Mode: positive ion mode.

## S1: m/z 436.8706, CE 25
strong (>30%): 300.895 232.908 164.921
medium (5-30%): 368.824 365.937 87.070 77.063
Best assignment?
Reads as inorganic or metal-containing ion. Confidence 0.80. The spectrum may be mixed. Observed at 20.8 min.

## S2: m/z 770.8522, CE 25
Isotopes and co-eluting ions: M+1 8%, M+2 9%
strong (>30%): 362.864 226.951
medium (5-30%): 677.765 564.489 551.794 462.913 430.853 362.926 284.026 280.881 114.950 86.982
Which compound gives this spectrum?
Likely salt cluster ion: C11H7O18F6Na10+. A better scan would help confirm this. Confidence 0.88. Observed at 20.8 min.

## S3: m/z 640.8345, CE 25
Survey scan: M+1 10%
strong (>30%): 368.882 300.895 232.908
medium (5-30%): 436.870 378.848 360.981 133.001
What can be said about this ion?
Reads as inorganic or metal-containing ion. Confidence 0.80. Observed at 20.8 min.

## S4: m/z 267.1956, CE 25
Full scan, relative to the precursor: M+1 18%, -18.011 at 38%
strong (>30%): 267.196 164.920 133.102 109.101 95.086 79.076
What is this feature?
Tentative composition C16H27O3+. Confidence 0.72. Observed at 20.8 min.
Chance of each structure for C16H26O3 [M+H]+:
CCC1=CC(CC)(CC(CC)C2OC2CC)OC1=O, p=13%
CC12CC3CCC4(OCCO4)C3C1C(C)(C)C(O)C2, p=4%
CCC=CCC(C)C(OC(C)=O)C1C(=O)CCC1C, p=4%
something else, p=79%
Peak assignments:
95.086 = C7H11+ (loss of C9H16O3)
109.101 = C8H13+ (loss of C8H14O3)
133.102 = C10H13+ (loss of C6H14O3)
267.196 = C16H27O3+ precursor

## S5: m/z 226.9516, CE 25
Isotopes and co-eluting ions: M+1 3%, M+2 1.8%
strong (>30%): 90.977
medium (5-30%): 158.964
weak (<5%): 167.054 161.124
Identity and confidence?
Likely salt cluster ion: C3HO4F3Na3+. Confidence 0.97. Observed at 20.8 min.

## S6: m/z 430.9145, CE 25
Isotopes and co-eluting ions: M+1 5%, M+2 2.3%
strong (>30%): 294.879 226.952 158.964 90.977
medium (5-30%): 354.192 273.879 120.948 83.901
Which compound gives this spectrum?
Likely salt cluster ion: C6H6O12Na7+. Confidence 0.84. Observed at 20.8 min.

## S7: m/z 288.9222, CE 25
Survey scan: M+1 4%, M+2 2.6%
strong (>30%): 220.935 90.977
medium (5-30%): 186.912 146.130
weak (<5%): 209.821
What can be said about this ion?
Reads as inorganic or metal-containing ion. Confidence 0.65. Observed at 20.8 min.

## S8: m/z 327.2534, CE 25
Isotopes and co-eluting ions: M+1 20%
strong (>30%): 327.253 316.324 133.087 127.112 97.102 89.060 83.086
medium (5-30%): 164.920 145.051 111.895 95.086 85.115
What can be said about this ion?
Tentative composition C19H35O4+. Confidence 0.78. Observed at 20.8 min.
Chance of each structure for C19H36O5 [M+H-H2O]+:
bempedoic acid, CC(C)(CCCCCC(O)CCCCCC(C)(C)C(=O)O)C(=O)O, p=30%
something else, p=70%
Peak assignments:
83.086 = C6H11+
95.086 = C7H11+
97.102 = C7H13+
127.112 = C8H15O+
145.051 = C6H9O4+ (loss of C13H26)
327.253 = C19H35O4+ precursor

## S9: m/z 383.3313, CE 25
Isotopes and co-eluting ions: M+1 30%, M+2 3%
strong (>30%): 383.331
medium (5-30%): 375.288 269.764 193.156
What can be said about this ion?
Tentative composition C27H43O+. A better scan would help confirm this. Observed at 20.8 min.

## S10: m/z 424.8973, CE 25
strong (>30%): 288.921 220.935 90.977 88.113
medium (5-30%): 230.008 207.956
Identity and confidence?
Reads as inorganic or metal-containing ion. A better scan would help confirm this. Confidence 0.78. Observed at 20.8 min.

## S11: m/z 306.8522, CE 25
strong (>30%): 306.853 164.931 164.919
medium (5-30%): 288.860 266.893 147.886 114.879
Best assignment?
Reads as inorganic or metal-containing ion. Confidence 0.65. The spectrum may be mixed. Observed at 20.8 min.

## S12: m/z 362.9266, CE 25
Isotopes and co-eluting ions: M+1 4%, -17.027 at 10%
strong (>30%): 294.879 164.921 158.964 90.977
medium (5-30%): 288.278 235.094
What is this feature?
Reads as inorganic or metal-containing ion. Confidence 0.80. Observed at 20.9 min.

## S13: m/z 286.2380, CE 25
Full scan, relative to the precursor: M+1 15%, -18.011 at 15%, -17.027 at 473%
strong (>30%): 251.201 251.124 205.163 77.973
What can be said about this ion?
Tentative composition C16H32NO3+. Some main peaks are unassigned, so the spectrum may be mixed. Observed at 20.9 min.

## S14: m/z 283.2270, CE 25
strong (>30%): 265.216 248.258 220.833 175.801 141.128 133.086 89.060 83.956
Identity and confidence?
Tentative composition C17H31O3+. Confidence 0.77. The spectrum may be mixed. Observed at 20.9 min.
Peak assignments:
141.128 = C9H17O+ (loss of C8H14O2)

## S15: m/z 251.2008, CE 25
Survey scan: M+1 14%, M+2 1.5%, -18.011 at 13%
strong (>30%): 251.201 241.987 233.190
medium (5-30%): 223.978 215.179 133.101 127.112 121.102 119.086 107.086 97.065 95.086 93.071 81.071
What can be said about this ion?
Composition C16H27O2+; not identified further. Confidence 0.91. Observed at 20.9 min.
Peak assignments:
81.071 = C6H9+ (loss of C10H18O2)
93.071 = C7H9+ (loss of C9H18O2)
95.086 = C7H11+ (loss of C9H16O2)
97.065 = C6H9O+ (loss of C10H18O)
107.086 = C8H11+ (loss of C8H16O2)
119.086 = C9H11+ (loss of C7H16O2)
121.102 = C9H13+ (loss of C7H14O2)
127.112 = C8H15O+ (loss of C8H12O)
133.101 = C10H13+ (loss of C6H14O2)
233.190 = C16H25O+ (loss of H2O)
251.201 = C16H27O2+ precursor

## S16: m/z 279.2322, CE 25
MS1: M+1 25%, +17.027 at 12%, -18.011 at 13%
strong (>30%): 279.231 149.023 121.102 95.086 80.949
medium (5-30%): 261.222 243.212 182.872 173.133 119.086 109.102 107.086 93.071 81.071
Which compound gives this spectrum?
Precursor loses H2O to 261.222, 2 H2O to 243.212. Small ions: 121.102 C9H13+, 119.086 C9H11+, 109.102 C8H13+, 107.086 C8H11+, 95.086 C7H11+, 93.071 C7H9+. Observed at 20.9 min.

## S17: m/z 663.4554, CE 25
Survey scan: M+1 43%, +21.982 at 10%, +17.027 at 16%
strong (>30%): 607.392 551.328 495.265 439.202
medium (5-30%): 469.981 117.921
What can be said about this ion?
Tentative composition C42H64O4P+. A better scan would help confirm this. Observed at 20.9 min.

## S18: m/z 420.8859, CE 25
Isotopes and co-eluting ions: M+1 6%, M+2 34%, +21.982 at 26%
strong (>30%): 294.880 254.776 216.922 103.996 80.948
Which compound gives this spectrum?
Reads as inorganic or metal-containing ion. Confidence 0.65. Observed at 20.9 min.

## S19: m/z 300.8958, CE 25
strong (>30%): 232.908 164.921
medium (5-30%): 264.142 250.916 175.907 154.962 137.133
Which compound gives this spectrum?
Reads as inorganic or metal-containing ion. Confidence 0.80. Observed at 20.9 min.

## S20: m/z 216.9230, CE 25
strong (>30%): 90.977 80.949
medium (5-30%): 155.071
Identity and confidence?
Likely salt cluster ion: C2H2O4ClNa4+. A better scan would help confirm this. Confidence 0.95. The spectrum may be mixed. Observed at 20.9 min.

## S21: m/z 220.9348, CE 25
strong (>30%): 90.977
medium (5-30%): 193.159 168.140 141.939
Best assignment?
Reads as inorganic or metal-containing ion. Confidence 0.65. The spectrum may be mixed. Observed at 20.9 min.

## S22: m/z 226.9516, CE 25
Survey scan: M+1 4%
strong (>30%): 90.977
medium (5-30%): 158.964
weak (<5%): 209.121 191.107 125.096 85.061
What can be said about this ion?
Likely salt cluster ion: C3HO4F3Na3+. Confidence 0.97. Observed at 20.9 min.

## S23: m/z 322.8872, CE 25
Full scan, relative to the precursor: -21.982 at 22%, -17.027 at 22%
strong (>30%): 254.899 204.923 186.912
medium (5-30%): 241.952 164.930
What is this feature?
Reads as inorganic or metal-containing ion. Confidence 0.80. Observed at 20.9 min.

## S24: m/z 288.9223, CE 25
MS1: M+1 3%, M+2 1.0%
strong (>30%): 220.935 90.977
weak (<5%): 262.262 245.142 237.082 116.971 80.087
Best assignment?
Reads as inorganic or metal-containing ion. Confidence 0.65. Observed at 20.9 min.

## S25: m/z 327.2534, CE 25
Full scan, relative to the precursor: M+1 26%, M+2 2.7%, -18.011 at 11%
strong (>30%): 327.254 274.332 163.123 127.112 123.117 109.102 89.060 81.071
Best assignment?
Composition C19H35O4+; not identified further. Confidence 0.99. Observed at 21.0 min.
Peak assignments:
81.071 = C6H9+
109.102 = C8H13+
123.117 = C9H15+
127.112 = C8H15O+
327.254 = C19H35O4+ precursor

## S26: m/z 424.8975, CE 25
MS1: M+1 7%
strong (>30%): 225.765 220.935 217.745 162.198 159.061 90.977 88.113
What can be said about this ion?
Reads as inorganic or metal-containing ion. A better scan would help confirm this. Confidence 0.78. Observed at 21.0 min.

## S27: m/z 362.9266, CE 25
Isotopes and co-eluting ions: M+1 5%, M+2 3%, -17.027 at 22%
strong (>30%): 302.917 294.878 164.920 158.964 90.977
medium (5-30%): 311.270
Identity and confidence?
Reads as inorganic or metal-containing ion. Confidence 0.80. Observed at 21.0 min.

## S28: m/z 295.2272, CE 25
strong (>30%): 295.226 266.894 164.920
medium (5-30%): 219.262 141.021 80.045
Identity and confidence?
Tentative composition C18H31O3+. A better scan would help confirm this. Some main peaks are unassigned, so the spectrum may be mixed. The spectrum may be mixed. Observed at 21.0 min.

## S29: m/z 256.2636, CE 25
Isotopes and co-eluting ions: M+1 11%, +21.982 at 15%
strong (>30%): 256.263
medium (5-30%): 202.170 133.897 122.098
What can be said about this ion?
Tentative composition C16H34NO+. Observed at 21.0 min.

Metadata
Organism: Homo sapiens
Instrument: Thermo Q Exactive Orbitrap
Sample metadata: blank injection
Extract: methanol-chloroform lipid extraction
Material: renal cancer cells
Medium: DMEM with 10% fetal bovine serum
Method: positive ion mode
Genotype: control shRNA (shNC)
Strain: RCC4
Title: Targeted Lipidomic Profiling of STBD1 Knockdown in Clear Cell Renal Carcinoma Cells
